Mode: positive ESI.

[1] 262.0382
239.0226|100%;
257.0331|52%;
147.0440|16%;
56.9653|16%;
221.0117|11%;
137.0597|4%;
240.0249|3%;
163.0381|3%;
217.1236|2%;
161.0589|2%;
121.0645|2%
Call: Likely metal adduct ion. Estimated probability 0.54. RT 2.7 min.

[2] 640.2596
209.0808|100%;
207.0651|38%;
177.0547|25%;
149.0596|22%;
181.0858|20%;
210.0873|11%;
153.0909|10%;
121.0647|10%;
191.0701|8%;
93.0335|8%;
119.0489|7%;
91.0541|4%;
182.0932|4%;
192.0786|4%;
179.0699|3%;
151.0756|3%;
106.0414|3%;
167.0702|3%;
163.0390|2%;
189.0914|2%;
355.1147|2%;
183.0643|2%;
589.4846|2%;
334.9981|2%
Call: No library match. Formula candidates: C30H42NO14+ 0.76. If right, neutral C30H38O14, [M+NH4]+. If C30H42NO14+: fragments: 209.0808 C11H13O4+, 207.0651 C11H11O4+, 191.0701 C11H11O3+, 181.0858 C10H13O3+, 177.0547 C10H9O3+, 153.0909 C9H13O2+, 149.0596 C9H9O2+, 121.0647 C8H9O+, 119.0489 C8H7O+, 93.0335 C6H5O+. RT 2.7 min.

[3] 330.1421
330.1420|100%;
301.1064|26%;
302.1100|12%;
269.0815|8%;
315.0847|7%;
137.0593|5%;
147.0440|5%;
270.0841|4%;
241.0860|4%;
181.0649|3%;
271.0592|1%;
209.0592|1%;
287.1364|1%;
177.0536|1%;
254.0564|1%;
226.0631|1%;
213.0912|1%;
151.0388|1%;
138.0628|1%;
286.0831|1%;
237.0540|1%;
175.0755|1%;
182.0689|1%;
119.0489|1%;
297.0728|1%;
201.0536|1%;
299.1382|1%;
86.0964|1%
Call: Ion formula probably C15H21N3NaO4+. This ion alone may not settle the call. RT 2.7 min.

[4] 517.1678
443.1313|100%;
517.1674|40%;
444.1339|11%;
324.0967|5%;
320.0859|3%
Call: Ion formula probably C24H30NaO11+. Estimated probability 0.68. RT 2.7 min.
Peak formulas, by exact mass: 517.1674 C24H30NaO11+ precursor; 443.1313 C21H24NaO9+ loss of C3H6O2

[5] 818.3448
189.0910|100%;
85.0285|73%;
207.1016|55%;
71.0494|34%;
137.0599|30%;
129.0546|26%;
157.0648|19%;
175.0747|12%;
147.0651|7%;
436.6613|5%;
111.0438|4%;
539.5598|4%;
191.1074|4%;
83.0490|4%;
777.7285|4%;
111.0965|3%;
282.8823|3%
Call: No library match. No formula scored well. Low-mass fragments fit 147.0651 C6H11O4+, 137.0599 C8H9O2+, 129.0546 C6H9O3+, 85.0285 C4H5O2+, 71.0494 C4H7O+. RT 2.7 min.

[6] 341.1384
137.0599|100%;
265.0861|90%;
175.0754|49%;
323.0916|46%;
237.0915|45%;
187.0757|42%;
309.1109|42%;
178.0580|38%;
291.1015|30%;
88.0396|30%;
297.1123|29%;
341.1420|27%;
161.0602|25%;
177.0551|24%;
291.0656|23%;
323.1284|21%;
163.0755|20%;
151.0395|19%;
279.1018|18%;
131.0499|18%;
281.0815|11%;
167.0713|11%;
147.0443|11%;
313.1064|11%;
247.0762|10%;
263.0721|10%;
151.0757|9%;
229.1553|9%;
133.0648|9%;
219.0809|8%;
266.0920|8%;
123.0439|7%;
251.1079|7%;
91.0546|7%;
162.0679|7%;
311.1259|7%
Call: Ion formula probably C20H21O5+. A better scan would help confirm this. Estimated probability 0.88. RT 2.7 min.
Peak formulas, by exact mass: 341.1420 C20H21O5+ precursor; 323.1284 C20H19O4+ loss of H2O; 313.1064 C18H17O5+ loss of C2H4; 297.1123 C18H17O4+ loss of C2H4O; 291.1015 C19H15O3+ loss of CH6O2; 281.0815 C17H13O4+ loss of C3H8O; 279.1018 C18H15O3+ loss of C2H6O2; 265.0861 C17H13O3+ loss of C3H8O2; 247.0762 C17H11O2+ loss of C3H10O3; 237.0915 C16H13O2+ loss of C4H8O3; 219.0809 C16H11O+ loss of C4H10O4; 187.0757 C12H11O2+ loss of C8H10O3; 177.0551 C10H9O3+ loss of C10H12O2; 175.0754 C11H11O2+ loss of C9H10O3; 163.0755 C10H11O2+ loss of C10H10O3; 161.0602 C10H9O2+ loss of C10H12O3; 151.0757 C9H11O2+ loss of C11H10O3; 151.0395 C8H7O3+ loss of C12H14O2; 147.0443 C9H7O2+ loss of C11H14O3; 137.0599 C8H9O2+; 133.0648 C9H9O+; 131.0499 C9H7O+; 123.0439 C7H7O2+; 91.0546 C7H7+

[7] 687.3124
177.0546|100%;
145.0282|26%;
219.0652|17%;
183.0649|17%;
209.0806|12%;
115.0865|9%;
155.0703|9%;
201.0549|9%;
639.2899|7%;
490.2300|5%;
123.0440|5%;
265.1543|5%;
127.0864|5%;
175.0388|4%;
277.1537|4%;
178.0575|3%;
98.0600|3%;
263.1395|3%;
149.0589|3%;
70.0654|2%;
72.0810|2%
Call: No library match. Formula candidates: C35H47N2O12+ 0.26. Low-mass fragments fit 155.0703 C8H11O3+, 123.0440 C7H7O2+, 115.0865 C5H11N2O+. RT 2.8 min.

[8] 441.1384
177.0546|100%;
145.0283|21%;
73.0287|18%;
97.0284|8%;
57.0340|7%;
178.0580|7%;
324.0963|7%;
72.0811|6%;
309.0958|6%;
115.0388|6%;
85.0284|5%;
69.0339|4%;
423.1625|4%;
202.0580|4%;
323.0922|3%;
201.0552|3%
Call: Ion formula probably C20H25O11+. Estimated probability 0.83. RT 2.8 min.
Peak formulas, by exact mass: 309.0958 C15H17O7+ loss of C5H8O4; 177.0546 C10H9O3+; 145.0283 C9H5O2+; 115.0388 C5H7O3+; 97.0284 C5H5O2+; 85.0284 C4H5O2+; 73.0287 C3H5O2+; 69.0339 C4H5O+; 57.0340 C3H5O+

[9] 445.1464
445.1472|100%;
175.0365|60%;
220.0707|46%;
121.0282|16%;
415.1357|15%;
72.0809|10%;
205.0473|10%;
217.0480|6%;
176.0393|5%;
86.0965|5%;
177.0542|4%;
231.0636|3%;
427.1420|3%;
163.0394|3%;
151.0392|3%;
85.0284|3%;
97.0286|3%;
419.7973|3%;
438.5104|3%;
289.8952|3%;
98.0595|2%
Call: Ion C21H26NaO9+, likely [M+Na]+ of C21H26O9; structure open. A better scan would help confirm this. Estimated probability 0.78. RT 2.8 min.
Peak formulas, by exact mass: 445.1472 C21H26NaO9+ precursor; 415.1357 C20H24NaO8+ loss of CH2O; 231.0636 C11H12NaO4+; 220.0707 C10H13NaO4+•; 217.0480 C10H10NaO4+; 205.0473 C9H10NaO4+; 177.0542 C10H9O3+; 175.0365 C8H8NaO3+; 163.0394 C9H7O3+; 151.0392 C8H7O3+; 121.0282 C7H5O2+; 97.0286 C5H5O2+; 85.0284 C4H5O2+

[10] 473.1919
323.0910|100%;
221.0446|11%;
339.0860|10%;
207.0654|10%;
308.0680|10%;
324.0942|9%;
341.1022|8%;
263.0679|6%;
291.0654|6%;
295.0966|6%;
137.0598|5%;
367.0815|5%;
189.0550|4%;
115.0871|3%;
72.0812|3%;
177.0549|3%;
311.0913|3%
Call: Ion formula probably C24H29N2O8+. A better scan would help confirm this. Estimated probability 0.80. RT 2.8 min.
Peak formulas, by exact mass: 341.1022 C19H17O6+ loss of C5H12N2O2; 339.0860 C19H15O6+ loss of C5H14N2O2; 323.0910 C19H15O5+ loss of C5H14N2O3; 295.0966 C18H15O4+ loss of C6H14N2O4; 221.0446 C11H9O5+; 207.0654 C11H11O4+; 189.0550 C11H9O3+; 137.0598 C8H9O2+

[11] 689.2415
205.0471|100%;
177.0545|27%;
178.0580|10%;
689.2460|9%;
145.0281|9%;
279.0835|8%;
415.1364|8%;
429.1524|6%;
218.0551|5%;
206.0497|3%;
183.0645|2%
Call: Ion C32H42NaO15+, likely [M+Na]+ of C32H42O15; structure open. Estimated probability 0.78. RT 2.8 min.
Peak formulas, by exact mass: 689.2460 C32H42NaO15+ precursor; 429.1524 C21H26NaO8+; 415.1364 C20H24NaO8+; 279.0835 C12H16NaO6+; 205.0471 C9H10NaO4+; 177.0545 C10H9O3+; 145.0281 C9H5O2+
Candidates for C32H42O15 [M+Na]+, with the chance of each: 13% COc1cc(C(O)C(CO)Oc2c(OC)cc(C(O)C(CO)Oc3c(OC)cc(C(O)C(O)CO)cc3OC)cc2OC)ccc1O (in silico); 87% not listed

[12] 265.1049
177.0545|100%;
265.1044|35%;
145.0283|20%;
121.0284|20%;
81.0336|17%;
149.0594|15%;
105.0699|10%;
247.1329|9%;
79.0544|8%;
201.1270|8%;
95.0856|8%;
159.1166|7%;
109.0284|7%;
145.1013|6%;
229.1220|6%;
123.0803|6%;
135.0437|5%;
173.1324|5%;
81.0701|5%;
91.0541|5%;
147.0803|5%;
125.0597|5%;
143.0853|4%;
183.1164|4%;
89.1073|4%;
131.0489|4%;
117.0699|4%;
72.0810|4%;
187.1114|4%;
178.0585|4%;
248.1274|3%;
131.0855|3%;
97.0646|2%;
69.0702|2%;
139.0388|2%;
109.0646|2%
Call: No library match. No formula scored well. Low-mass fragments fit 159.1166 C12H15+, 123.0803 C8H11O+, 109.0284 C6H5O2+, 105.0699 C8H9+, 95.0856 C7H11+, 81.0336 C5H5O+, 79.0544 C6H7+. RT 2.8 min.

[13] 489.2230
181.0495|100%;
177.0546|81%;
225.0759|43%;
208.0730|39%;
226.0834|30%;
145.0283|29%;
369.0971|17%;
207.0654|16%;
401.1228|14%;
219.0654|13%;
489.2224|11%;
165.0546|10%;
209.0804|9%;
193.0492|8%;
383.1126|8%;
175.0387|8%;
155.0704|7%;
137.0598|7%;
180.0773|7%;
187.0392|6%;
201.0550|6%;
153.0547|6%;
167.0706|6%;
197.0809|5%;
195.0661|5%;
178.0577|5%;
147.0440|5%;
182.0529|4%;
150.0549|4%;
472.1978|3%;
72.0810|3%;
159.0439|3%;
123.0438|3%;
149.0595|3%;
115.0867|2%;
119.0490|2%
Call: Ion C25H33N2O8+, likely [M+H]+ of C25H32N2O8; structure open. Estimated probability 0.89. RT 2.9 min.
Peak formulas, by exact mass: 489.2224 C25H33N2O8+ precursor; 401.1228 C21H21O8+ loss of C4H12N2; 226.0834 C11H14O5+•; 225.0759 C11H13O5+; 219.0654 C12H11O4+; 209.0804 C11H13O4+; 208.0730 C11H12O4+•; 207.0654 C11H11O4+; 201.0550 C12H9O3+; 197.0809 C10H13O4+; 195.0661 C10H11O4+; 193.0492 C10H9O4+; 187.0392 C11H7O3+; 181.0495 C9H9O4+; 177.0546 C10H9O3+; 175.0387 C10H7O3+; 167.0706 C9H11O3+; 165.0546 C9H9O3+; 155.0704 C8H11O3+; 153.0547 C8H9O3+; 147.0440 C9H7O2+; 145.0283 C9H5O2+; 137.0598 C8H9O2+
Candidates for C25H32N2O8 [M+H]+, with the chance of each: 18% COc1cc(C=CC(=O)NCCCCN)ccc1OC(CO)C(=O)c1cc(OC)c(O)c(OC)c1 (in silico); 82% not listed

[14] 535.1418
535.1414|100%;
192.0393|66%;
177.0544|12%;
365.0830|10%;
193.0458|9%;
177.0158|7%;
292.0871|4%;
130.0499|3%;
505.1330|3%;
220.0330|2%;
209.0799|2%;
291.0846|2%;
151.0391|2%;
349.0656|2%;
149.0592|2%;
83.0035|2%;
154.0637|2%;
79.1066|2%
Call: Tentatively COc1cc(C(=O)OCC2OC(Oc3c(OC)cc(O)cc3OC)C(O)C(O)C2O)cc(OC)c1O or a related isomer (C23H28O13, [M+Na]+). Likely class: Tannins. Estimated probability 0.52. RT 2.9 min.
Peak formulas, by exact mass: 535.1414 C23H28NaO13+ precursor; 365.0830 C15H18NaO9+ loss of C8H10O4; 192.0393 C8H9NaO4+•; 177.0544 C10H9O3+; 177.0158 C7H6NaO4+
Candidates for C23H28O13 [M+Na]+, with the chance of each: 19% COc1cc(C(=O)OCC2OC(Oc3c(OC)cc(O)cc3OC)C(O)C(O)C2O)cc(OC)c1O; 9% COc1cc(C(=O)OCC2OC(Oc3cc(O)c(OC)c(OC)c3)C(O)C(O)C2O)cc(OC)c1O; 6% COc1cc(OC2OC(COC(=O)c3cc(OC)c(O)c(OC)c3)C(O)C(O)C2O)cc(OC)c1O (in silico); 66% not listed

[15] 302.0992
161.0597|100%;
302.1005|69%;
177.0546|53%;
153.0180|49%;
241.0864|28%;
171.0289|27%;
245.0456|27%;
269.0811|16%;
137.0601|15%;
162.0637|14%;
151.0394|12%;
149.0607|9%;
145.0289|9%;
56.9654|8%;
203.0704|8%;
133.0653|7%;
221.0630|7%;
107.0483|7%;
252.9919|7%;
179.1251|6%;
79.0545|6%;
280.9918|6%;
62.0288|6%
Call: Ion C14H17NNaO5+, likely [M+Na]+ of C14H17NO5; structure open. This ion alone may not settle the call. Estimated probability 0.83. RT 2.9 min.
Peak formulas, by exact mass: 302.1005 C14H17NNaO5+ precursor; 203.0704 C12H11O3+ loss of C2H6NNaO2; 177.0546 C10H9O3+ loss of C4H8NNaO2; 171.0289 C7H7O5+ loss of C7H10NNa; 161.0597 C10H9O2+ loss of C4H8NNaO3; 153.0180 C7H5O4+ loss of C7H12NNaO; 151.0394 C8H7O3+ loss of C6H10NNaO2; 145.0289 C9H5O2+ loss of C5H12NNaO3; 137.0601 C8H9O2+ loss of C6H8NNaO3; 133.0653 C9H9O+ loss of C5H8NNaO4; 107.0483 C7H7O+ loss of C7H10NNaO4; 79.0545 C6H7+

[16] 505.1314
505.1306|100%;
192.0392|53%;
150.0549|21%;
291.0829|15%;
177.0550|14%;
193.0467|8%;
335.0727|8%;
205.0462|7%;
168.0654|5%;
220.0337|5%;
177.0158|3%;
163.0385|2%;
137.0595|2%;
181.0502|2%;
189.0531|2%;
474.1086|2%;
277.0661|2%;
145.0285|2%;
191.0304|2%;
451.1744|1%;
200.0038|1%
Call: Tentatively COc1cc(C(=O)OCC2OC(Oc3cc(OC)c(O)c(OC)c3)C(O)C(O)C2O)ccc1O or a related isomer (C22H26O12, [M+Na]+). Estimated probability 0.52. RT 2.9 min.
Peak formulas, by exact mass: 505.1306 C22H26NaO12+ precursor; 335.0727 C14H16NaO8+ loss of C8H10O4; 291.0829 C13H16NaO6+; 205.0462 C9H10NaO4+; 193.0467 C8H10NaO4+; 192.0392 C8H9NaO4+•; 177.0550 C10H9O3+; 177.0158 C7H6NaO4+; 163.0385 C9H7O3+; 137.0595 C8H9O2+

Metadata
Source given for the study: C57BL/6N
MS platform: Q Exactive
Study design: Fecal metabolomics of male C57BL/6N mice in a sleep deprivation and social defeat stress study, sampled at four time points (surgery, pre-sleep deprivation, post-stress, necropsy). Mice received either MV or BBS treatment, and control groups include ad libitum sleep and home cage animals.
Material: rodent bedding
Extract: methanol-water (1:1)
Method: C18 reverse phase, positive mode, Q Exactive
Latitude and longitude as deposited: 42.06 N, 87.67 W
Time: pre sleep deprivation
Project: ONR Primary - Stool
